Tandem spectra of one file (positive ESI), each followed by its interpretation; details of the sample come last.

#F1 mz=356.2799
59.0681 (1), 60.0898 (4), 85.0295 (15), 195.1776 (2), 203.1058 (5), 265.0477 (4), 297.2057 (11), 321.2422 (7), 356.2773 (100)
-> Assigned ions: 321.2422 C20H33O3+, 297.2057 C17H29O4+, 85.0295 C4H5O2+. Ion formula probably C20H38NO4+. Likely class: Fatty Acyls. Estimated probability 0.82. It comes off at 42 s.

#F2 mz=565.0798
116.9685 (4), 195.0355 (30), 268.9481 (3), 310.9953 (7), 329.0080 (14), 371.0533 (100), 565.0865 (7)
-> Formula candidates: C16H27N2O16P2+, score 0.12. It comes off at 64 s.

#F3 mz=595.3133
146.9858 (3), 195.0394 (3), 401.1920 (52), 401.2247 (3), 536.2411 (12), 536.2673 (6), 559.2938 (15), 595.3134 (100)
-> Losses from the precursor: 2 H2O to 559.2938, C3H9N to 536.2411. It comes off at 81 s.

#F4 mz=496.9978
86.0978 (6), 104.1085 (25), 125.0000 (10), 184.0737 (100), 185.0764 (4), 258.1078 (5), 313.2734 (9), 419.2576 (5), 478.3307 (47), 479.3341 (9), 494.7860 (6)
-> Low-mass fragments fit 104.1085 C5H14NO+, 86.0978 C5H12N+. It comes off at 95 s.

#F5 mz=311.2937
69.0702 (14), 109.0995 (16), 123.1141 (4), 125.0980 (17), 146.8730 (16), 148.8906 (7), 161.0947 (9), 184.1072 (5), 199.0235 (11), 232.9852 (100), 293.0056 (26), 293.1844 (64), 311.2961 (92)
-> Ion formula probably C20H39O2+. Much of the strong signal is not assigned to this ion. It comes off at 105 s.

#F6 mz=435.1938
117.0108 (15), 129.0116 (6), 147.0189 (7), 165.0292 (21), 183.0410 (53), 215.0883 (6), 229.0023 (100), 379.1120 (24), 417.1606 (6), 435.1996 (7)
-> Formula candidates: C22H31N2O5S+, score 0.21. It comes off at 105 s.

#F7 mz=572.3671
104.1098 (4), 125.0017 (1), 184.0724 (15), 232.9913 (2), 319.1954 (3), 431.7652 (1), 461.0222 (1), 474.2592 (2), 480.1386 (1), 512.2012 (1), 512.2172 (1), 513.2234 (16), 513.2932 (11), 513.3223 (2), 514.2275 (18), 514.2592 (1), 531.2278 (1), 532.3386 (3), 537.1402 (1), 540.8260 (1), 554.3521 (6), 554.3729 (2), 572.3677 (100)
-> Ion formula probably C28H56NNaO7P+. It comes off at 114 s.

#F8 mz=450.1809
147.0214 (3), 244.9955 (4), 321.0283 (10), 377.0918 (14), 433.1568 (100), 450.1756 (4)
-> Losses from the precursor: NH3 to 433.1568. It comes off at 125 s.

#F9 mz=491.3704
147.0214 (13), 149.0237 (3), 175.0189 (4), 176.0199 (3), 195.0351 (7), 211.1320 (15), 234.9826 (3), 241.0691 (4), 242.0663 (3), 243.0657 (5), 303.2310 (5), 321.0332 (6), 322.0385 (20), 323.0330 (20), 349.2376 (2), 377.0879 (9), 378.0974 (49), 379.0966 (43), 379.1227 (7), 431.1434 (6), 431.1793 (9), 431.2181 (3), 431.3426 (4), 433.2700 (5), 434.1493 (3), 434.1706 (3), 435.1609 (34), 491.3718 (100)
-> Ion formula probably C30H51O5+. It comes off at 131 s.

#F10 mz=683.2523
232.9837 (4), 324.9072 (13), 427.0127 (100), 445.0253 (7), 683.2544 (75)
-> Formula candidates: C25H48O19P+, score 0.11. It comes off at 137 s.

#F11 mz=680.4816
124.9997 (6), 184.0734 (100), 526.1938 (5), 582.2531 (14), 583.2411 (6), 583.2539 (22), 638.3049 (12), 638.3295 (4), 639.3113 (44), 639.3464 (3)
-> Main product ions: 184.0734 C5H15NO4P+, 124.9997 C2H6O4P+. Likely formula C35H70NO9P ([M+H]+, ion C35H71NO9P+). Likely class: Glycerophospholipids. Estimated probability 0.72. It comes off at 154 s.

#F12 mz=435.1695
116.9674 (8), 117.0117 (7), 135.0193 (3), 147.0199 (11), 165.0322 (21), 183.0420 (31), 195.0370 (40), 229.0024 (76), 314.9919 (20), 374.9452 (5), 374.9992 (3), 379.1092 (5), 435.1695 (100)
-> Likely formula C19H32O7P2 ([M+H]+, ion C19H33O7P2+). Estimated probability 0.77. It comes off at 163 s.
Structure candidates for C19H32O7P2 [M+H]+, most likely first: CC(C)(C)c1ccc(OP2OCC(CO)(COP(O)O)CO2)c(C(C)(C)C)c1 (in silico) 0.18; none of these 0.82

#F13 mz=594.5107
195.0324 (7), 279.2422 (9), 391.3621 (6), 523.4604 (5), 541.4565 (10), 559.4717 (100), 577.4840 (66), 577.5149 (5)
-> Likely formula C36H64O5 ([M+NH4]+, ion C36H68NO5+). Estimated probability 0.85. It comes off at 188 s.

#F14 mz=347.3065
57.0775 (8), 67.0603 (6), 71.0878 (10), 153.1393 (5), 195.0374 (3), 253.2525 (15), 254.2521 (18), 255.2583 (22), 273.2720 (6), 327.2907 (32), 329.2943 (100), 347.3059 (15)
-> Ion formula probably C20H41O4+. What was isolated is the M+2 isotope of that ion. It comes off at 191 s.

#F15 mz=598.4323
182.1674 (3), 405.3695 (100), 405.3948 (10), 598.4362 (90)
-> Composition C33H60NO8+; not identified further. This scan alone may not settle the call. It comes off at 236 s.

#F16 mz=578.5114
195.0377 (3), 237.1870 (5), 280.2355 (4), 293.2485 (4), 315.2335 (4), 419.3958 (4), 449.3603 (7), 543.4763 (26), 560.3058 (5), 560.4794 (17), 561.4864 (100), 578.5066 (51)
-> Losses from the precursor: NH3 to 561.4864, H2O + NH3 to 543.4763. It comes off at 258 s.

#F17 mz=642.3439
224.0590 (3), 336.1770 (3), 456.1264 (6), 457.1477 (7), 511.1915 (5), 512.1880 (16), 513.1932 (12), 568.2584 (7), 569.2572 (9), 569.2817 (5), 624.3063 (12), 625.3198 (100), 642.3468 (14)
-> Formula candidates: C27H52N3O14+, score 0.13. Losses from the precursor: NH3 to 625.3198. It comes off at 282 s.

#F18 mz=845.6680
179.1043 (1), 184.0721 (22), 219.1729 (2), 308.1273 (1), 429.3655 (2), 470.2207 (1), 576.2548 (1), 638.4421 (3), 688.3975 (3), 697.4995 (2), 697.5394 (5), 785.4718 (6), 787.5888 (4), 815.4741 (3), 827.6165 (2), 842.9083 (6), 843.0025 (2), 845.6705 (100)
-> Ion formula probably C47H94N2O8P+. This scan alone may not settle the call. It comes off at 302 s.

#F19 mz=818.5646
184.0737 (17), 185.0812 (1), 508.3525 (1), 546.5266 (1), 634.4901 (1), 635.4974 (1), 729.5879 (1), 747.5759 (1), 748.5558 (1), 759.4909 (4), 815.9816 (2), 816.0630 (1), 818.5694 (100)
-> Ion formula probably C45H82NNaO8P+. Estimated probability 0.61. It comes off at 359 s.

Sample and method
Species named by the depositors: Homo sapiens/Rattus norvegicus
Study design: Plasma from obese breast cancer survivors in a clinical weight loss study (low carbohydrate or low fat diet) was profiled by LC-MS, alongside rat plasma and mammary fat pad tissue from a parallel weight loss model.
Method: QTOF positive mode
Project: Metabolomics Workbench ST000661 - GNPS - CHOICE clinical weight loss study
